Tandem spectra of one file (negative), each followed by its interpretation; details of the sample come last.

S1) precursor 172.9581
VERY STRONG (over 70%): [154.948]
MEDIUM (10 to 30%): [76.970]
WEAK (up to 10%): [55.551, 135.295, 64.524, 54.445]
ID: Precursor loses H2O to 154.948. The ion is C2H5O5S2-. A better scan would help confirm this. Estimated probability 0.91. Elutes at 0.2 min. Collision energy 77.

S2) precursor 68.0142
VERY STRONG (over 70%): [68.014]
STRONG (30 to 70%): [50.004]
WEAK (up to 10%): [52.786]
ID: Precursor loses H2O to 50.004. Likely formula C3H3NO ([M-H]-, ion C3H2NO-). A better scan would help confirm this. Estimated probability 0.91. Elutes at 0.2 min. Collision energy 77.

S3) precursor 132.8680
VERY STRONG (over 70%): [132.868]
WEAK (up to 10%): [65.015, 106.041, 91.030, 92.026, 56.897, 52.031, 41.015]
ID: No formula scored well. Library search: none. Elutes at 0.2 min. Collision energy 77.

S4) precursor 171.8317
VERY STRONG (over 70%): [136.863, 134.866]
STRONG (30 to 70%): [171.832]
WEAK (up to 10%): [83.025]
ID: Likely inorganic or metal-containing ion. A better scan would help confirm this. Estimated probability 0.78. Elutes at 0.2 min. Collision energy 77.

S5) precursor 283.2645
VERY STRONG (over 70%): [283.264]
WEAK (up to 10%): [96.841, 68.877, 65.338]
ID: The ion is C18H35O2-. A better scan would help confirm this. Elutes at 0.2 min. Collision energy 77.

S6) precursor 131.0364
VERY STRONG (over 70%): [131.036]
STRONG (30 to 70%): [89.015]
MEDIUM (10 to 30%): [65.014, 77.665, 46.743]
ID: The ion is C6H3N4-. A better scan would help confirm this. Estimated probability 0.98. The spectrum may be mixed. Elutes at 0.2 min. Collision energy 77.

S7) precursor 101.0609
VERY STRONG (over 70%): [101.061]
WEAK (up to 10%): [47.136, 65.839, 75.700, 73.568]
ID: The ion is C5H9O2-. A better scan would help confirm this. Elutes at 0.2 min. Collision energy 77.

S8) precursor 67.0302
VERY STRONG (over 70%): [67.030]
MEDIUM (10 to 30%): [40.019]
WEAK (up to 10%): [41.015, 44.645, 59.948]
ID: Precursor loses HCN to 40.019. The ion is C3H3N2-. Estimated probability 1.00. Elutes at 0.2 min. Collision energy 77.

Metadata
Instrument: Thermo Orbitrap Exploris 240
Run type: pooled QC
Sample: material: Bacterial cells
Data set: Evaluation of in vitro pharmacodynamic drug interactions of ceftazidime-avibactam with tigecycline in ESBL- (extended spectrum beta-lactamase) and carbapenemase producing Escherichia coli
